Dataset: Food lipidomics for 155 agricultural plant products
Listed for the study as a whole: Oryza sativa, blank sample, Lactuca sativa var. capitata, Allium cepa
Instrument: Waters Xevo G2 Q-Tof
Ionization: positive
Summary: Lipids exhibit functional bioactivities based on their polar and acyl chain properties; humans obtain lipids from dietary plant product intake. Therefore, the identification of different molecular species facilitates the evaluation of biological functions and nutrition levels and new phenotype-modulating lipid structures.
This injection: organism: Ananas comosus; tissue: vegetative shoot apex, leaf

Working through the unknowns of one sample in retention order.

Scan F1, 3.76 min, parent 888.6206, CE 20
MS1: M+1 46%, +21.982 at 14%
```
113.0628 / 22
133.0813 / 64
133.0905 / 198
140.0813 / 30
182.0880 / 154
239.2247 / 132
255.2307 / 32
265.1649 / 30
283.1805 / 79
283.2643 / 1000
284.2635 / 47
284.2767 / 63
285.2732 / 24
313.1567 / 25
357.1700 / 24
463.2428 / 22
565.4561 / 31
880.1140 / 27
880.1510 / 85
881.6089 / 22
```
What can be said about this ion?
Reads as multiply charged ion. Another ion of the same compound would help confirm this. Estimated probability 0.90.

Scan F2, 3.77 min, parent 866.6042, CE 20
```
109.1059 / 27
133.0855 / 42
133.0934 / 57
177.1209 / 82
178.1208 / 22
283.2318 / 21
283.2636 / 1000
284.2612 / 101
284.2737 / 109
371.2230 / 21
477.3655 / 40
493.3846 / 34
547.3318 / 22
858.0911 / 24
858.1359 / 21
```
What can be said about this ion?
Reads as multiply charged ion. Another ion of the same compound would help confirm this. Estimated probability 0.90. The spectrum may be mixed.

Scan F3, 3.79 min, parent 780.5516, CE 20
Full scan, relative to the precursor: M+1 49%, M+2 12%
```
184.0749 / 1000 [C12H10NO+]
185.0771 / 54
780.5554 / 195 [C44H79NO8P+ (precursor)]
```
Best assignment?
Likely the lipid PC 36:5 (C44H78NO8P, [M+H]+). This scan alone may not settle the call. Estimated probability 0.85.

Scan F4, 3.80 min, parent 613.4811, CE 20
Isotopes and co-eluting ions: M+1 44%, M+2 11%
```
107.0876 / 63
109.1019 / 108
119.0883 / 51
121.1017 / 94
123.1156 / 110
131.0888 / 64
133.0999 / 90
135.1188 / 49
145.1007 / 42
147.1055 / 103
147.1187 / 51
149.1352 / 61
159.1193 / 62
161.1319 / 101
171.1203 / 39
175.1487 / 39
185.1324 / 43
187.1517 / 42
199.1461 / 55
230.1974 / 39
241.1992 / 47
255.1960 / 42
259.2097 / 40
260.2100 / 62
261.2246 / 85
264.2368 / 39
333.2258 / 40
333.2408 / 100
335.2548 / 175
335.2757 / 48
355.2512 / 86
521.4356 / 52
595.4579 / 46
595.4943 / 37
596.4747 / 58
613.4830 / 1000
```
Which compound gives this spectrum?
Ion formula probably C39H65O5+. This scan alone may not settle the call.

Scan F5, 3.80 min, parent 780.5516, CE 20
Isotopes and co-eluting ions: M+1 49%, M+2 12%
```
184.0751 / 1000 [C12H10NO+]
185.0786 / 69
780.5523 / 202 [C44H79NO8P+ (precursor)]
```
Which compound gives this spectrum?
Likely the lipid PC 36:5 (C44H78NO8P, [M+H]+). This scan alone may not settle the call. Estimated probability 0.85.

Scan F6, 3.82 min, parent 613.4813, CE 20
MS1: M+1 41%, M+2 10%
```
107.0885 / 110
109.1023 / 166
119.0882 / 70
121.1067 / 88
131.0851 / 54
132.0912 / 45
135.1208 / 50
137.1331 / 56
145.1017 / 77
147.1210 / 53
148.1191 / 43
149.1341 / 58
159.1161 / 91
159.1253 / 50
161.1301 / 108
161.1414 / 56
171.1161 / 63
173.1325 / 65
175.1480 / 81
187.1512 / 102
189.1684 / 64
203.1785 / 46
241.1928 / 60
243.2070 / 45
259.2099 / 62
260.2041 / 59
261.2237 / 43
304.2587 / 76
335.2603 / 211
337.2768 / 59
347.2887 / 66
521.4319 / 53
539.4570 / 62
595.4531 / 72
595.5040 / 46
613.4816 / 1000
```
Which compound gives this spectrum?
Ion formula probably C39H65O5+.

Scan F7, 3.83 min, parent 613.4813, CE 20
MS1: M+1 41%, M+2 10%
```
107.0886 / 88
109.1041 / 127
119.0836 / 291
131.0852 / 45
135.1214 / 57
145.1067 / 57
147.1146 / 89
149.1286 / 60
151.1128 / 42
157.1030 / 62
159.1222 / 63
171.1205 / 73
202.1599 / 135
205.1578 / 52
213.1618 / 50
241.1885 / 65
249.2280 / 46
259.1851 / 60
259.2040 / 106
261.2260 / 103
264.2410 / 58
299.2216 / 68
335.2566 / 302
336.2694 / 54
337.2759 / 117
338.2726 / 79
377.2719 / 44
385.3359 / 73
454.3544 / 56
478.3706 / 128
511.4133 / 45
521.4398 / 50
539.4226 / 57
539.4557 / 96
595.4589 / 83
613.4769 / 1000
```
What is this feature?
Small ions: 151.1128 C10H15O+, 131.0852 C10H11+.

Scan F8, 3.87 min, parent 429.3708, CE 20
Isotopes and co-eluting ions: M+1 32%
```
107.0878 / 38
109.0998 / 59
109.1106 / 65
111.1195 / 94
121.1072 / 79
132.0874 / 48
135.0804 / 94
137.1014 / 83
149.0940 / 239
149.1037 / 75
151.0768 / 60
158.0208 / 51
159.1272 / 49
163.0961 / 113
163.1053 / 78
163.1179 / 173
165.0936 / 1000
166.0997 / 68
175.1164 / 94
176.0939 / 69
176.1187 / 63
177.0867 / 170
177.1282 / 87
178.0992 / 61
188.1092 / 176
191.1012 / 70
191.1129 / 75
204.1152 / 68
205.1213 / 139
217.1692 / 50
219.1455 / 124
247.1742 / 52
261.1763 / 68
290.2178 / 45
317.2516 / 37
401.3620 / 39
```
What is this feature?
Composition C29H49O2+; not identified further. Much of the strong signal is not assigned to this ion.
